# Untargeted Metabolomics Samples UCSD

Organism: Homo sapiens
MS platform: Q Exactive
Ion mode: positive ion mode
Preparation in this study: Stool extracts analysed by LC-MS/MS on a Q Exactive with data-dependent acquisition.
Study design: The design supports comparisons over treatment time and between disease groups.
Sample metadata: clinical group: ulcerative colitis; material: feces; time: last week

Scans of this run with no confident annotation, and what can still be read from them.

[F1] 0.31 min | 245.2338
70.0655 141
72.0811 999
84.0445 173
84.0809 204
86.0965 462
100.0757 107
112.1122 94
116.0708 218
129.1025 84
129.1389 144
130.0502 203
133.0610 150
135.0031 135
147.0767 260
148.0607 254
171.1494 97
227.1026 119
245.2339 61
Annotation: [M+H]+ of C12H28N4O, probably N1-acetylspermine, CC(=O)NCCCNCCCCNCCCN. A better scan would help confirm this. (p = 0.87).
Candidates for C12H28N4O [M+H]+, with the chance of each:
  N1-acetylspermine, CC(=O)NCCCNCCCCNCCCN 0.87
  something else 0.13

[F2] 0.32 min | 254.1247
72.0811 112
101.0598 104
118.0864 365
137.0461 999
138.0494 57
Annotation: Best ion formula, uncertain: C10H16N5O3+. (p = 0.71).
Candidates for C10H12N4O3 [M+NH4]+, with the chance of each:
  Didanosine, O=c1nc[nH]c2c1ncn2C1CCC(CO)O1 0.30
  something else 0.70

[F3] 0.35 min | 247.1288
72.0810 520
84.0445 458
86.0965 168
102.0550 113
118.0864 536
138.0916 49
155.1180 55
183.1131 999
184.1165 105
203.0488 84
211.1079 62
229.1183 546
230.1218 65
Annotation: [M+H]+ of C10H18N2O5; a weak lead is H-glu-val-oh, CC(C)C(NC(=O)C(N)CCC(=O)O)C(=O)O or something close to it. Likely class: Carboxylic acids and derivatives. (p = 0.65).
Candidates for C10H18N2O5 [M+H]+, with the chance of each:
  H-glu-val-oh, CC(C)C(NC(=O)C(N)CCC(=O)O)C(=O)O 0.65
  gamma-glutamylvaline, CC(C)C(NC(=O)CCC(N)C(=O)O)C(=O)O 0.04
  something else 0.31

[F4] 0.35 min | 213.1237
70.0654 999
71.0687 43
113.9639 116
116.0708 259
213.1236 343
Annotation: Likely Pro-Pro, O=C(O)C1CCCN1C(=O)C1CCCN1 or a close isomer (C10H16N2O3, [M+H]+). (p = 0.73).
Candidates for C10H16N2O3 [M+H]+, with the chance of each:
  Pro-Pro, O=C(O)C1CCCN1C(=O)C1CCCN1 0.73
  something else 0.27

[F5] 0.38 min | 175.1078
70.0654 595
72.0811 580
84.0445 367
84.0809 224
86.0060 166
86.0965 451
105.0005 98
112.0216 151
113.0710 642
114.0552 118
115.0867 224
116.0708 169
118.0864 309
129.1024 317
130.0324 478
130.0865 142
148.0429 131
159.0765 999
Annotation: [M+H]+ of C7H14N2O3; a weak lead is Gly-Val, CC(C)C(NC(=O)CN)C(=O)O or something close to it. (p = 0.57).
Candidates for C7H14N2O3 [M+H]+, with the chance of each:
  Gly-Val, CC(C)C(NC(=O)CN)C(=O)O 0.43
  something else 0.57

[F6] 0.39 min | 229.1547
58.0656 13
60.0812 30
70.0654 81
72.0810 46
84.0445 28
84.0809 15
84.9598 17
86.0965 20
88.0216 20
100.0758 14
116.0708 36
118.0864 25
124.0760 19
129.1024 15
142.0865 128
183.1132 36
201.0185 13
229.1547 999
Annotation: Tentatively Tmap, CC(C(=O)N1CCCC1C(=O)[O-])[N+](C)(C)C (C11H21N2O3, [M]+). Likely class: Carboxylic acids and derivatives. (p = 0.68).
Candidates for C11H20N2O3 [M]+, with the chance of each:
  Tmap, CC(C(=O)N1CCCC1C(=O)[O-])[N+](C)(C)C 0.68
  something else 0.32

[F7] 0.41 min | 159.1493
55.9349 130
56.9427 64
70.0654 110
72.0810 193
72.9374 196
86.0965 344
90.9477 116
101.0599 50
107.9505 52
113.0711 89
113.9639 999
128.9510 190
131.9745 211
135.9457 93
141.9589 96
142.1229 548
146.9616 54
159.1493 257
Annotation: [M+H]+ of C8H18N2O, probably C3:0 Cadaverine, CCC(=O)NCCCCCN. Much of the strong signal is not assigned to this ion.

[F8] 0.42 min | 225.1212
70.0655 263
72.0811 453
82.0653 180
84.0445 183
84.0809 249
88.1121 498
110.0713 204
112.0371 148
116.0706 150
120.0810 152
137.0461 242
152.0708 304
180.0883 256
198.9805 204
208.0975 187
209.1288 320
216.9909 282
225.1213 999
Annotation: Best ion formula, uncertain: C9H18N2NaO3+. A better scan would help confirm this. (p = 0.90).
Candidates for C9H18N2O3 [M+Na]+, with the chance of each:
  Ala-Leu, CC(C)CC(NC(=O)C(C)N)C(=O)O 0.06
  Leu-ala, CC(C)CC(N)C(=O)NC(C)C(=O)O 0.03
  Ala-Ile, CCC(C)C(NC(=O)C(C)N)C(=O)O 0.03
  something else 0.88

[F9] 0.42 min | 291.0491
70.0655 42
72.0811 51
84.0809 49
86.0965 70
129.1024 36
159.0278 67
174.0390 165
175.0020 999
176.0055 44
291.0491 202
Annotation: [M+K]+ of C10H12N4O4; a weak lead is Deoxyinosine, O=c1[nH]cnc2c1ncn2C1CC(O)C(CO)O1 or something close to it. Another ion of the same compound would help confirm this. (p = 0.64)

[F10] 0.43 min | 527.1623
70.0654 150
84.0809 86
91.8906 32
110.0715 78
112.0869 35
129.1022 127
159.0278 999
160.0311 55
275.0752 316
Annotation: Small ions: 129.1022 C6H13N2O+, 84.0809 C5H10N+, 70.0654 C4H8N+. Often a marker: 70.0654 (proline immonium); isomers are possible.

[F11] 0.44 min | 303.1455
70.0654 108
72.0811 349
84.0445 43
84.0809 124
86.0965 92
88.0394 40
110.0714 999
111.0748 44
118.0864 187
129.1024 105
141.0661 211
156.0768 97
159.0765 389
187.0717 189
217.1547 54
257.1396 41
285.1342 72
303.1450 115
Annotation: [M+H]+ of C15H18N4O3; a weak lead is Histidinyl-Phenylalanine, NC(Cc1cnc[nH]1)C(=O)NC(Cc1ccccc1)C(=O)O or something close to it. (p = 0.51).
Candidates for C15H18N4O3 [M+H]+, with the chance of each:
  Histidinyl-Phenylalanine, NC(Cc1cnc[nH]1)C(=O)NC(Cc1ccccc1)C(=O)O 0.14
  Phe-his, NC(Cc1ccccc1)C(=O)NC(Cc1cnc[nH]1)C(=O)O 0.06
  something else 0.80

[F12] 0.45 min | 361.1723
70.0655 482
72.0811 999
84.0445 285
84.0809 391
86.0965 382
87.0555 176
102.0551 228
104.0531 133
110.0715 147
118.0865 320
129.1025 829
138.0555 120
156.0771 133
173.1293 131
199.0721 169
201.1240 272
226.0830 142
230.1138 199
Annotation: Best ion formula, uncertain: C14H25N4O7+. (p = 0.76).
Candidates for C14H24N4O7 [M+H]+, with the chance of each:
  Glu-Val-Asn, CC(C)C(NC(=O)C(N)CCC(=O)O)C(=O)NC(CC(N)=O)C(=O)O 0.08
  Val-Glu-Asn, CC(C)C(N)C(=O)NC(CCC(=O)O)C(=O)NC(CC(N)=O)C(=O)O 0.05
  CC(O)C(=O)NCC(=O)NC(C(=O)NC(CC(N)=O)C(=O)O)C(C)C (in silico) 0.03
  something else 0.84

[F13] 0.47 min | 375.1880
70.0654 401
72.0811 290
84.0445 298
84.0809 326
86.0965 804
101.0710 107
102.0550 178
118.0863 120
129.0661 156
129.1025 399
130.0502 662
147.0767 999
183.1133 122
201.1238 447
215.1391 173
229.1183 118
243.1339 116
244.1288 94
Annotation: [M+H]+ of C15H26N4O7; a weak lead is Leu-Asp-Gln, CC(C)CC(N)C(=O)NC(CC(=O)O)C(=O)NC(CCC(N)=O)C(=O)O or something close to it. (p = 0.50)

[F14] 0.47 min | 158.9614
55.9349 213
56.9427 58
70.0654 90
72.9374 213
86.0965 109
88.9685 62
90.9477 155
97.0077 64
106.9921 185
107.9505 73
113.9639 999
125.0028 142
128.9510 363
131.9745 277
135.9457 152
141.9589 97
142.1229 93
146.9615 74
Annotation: Likely inorganic or metal-containing ion. (p = 0.80)

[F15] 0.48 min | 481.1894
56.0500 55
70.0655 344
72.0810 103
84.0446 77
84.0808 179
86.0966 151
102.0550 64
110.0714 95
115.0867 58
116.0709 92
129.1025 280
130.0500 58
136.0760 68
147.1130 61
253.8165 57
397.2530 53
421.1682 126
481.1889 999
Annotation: Neutral losses: C2H4O2 to 421.1682. Small ions: 129.1025 C6H13N2O+, 84.0808 C5H10N+, 70.0655 C4H8N+. Often a marker: 84.0808 (lysine or pipecolate immonium), 70.0655 (proline immonium); isomers are possible.

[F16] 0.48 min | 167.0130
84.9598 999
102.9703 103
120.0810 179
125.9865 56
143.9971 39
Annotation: Likely calcium adduct ion: CaC5H7N2O2+. (p = 0.86)

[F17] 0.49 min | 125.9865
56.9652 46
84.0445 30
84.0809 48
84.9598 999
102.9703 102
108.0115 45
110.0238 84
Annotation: Likely calcium adduct ion: CaC3H4NO2+. (p = 0.65)

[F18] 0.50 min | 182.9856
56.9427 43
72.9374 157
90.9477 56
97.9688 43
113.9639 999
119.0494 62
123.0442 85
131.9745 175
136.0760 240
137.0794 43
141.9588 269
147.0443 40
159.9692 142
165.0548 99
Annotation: Likely iron adduct ion: FeC5H7N2O2+. (p = 0.77)

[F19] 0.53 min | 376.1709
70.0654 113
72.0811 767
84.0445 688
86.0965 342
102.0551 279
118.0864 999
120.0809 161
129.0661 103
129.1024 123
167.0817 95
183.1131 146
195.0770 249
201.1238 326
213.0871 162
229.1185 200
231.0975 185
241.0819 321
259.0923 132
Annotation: [M+H]+ of C15H25N3O8; a weak lead is Glu-Glu-Val, CC(C)C(NC(=O)C(CCC(=O)O)NC(=O)C(N)CCC(=O)O)C(=O)O or something close to it. Likely class: Polypeptides. (p = 0.56).
Candidates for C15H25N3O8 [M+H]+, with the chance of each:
  Glu-Glu-Val, CC(C)C(NC(=O)C(CCC(=O)O)NC(=O)C(N)CCC(=O)O)C(=O)O 0.56
  something else 0.44

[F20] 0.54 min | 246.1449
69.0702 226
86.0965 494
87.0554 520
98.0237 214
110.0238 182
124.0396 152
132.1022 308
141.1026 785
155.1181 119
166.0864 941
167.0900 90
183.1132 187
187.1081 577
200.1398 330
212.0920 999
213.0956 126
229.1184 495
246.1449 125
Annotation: Ion C10H20N3O4+, likely [M+H]+ of C10H19N3O4; structure open. (p = 0.98).
Candidates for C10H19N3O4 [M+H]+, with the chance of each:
  Asparaginyl-Isoleucine, CCC(C)C(NC(=O)C(N)CC(N)=O)C(=O)O 0.18
  Asn-Leu, CC(C)CC(NC(=O)C(N)CC(N)=O)C(=O)O 0.04
  something else 0.78

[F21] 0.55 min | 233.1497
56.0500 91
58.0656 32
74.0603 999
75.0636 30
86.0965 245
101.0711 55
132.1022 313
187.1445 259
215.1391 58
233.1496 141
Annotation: Ion C10H21N2O4+, likely [M+H]+ of C10H20N2O4; structure open. Likely class: Carboxylic acids and derivatives. (p = 0.99).
Candidates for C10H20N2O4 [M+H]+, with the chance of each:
  Threonylleucine, CC(C)CC(NC(=O)C(N)C(C)O)C(=O)O 0.30
  Thr-Ile, CCC(C)C(NC(=O)C(N)C(C)O)C(=O)O 0.10
  something else 0.60

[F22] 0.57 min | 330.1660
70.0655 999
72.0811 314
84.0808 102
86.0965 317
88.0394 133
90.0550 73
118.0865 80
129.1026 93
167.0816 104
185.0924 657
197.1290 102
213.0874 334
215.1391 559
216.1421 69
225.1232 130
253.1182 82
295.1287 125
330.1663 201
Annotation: [M+H]+ of C14H23N3O6; a weak lead is Asp-Pro-Val, CC(C)C(NC(=O)C1CCCN1C(=O)C(N)CC(=O)O)C(=O)O or something close to it. Likely class: Carboxylic acids and derivatives. (p = 0.65).
Candidates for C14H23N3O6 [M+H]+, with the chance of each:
  Asp-Pro-Val, CC(C)C(NC(=O)C1CCCN1C(=O)C(N)CC(=O)O)C(=O)O 0.65
  something else 0.35

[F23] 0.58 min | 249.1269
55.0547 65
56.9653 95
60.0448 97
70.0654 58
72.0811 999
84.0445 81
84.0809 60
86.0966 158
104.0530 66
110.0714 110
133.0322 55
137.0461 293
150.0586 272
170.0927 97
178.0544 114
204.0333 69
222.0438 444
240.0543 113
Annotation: Ion C10H21N2O3S+, likely [M+H]+ of C10H20N2O3S; structure open. (p = 0.94).
Candidates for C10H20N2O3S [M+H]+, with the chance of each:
  CSCCC(NC(=O)C(N)C(C)C)C(=O)O 0.30
  something else 0.70

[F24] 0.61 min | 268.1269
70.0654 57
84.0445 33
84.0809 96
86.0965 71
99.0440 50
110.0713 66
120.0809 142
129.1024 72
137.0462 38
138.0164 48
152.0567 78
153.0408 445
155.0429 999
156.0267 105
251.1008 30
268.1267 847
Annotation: Best ion formula, uncertain: C10H19N3NaO4+. Likely class: Carboxylic acids and derivatives. (p = 0.76)

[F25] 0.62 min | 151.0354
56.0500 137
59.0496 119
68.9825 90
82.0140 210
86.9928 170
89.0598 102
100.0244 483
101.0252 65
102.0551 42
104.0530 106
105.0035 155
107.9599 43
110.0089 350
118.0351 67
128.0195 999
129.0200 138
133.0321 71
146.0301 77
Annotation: Likely magnesium adduct ion: MgC5H7N2O2+. (p = 0.79)
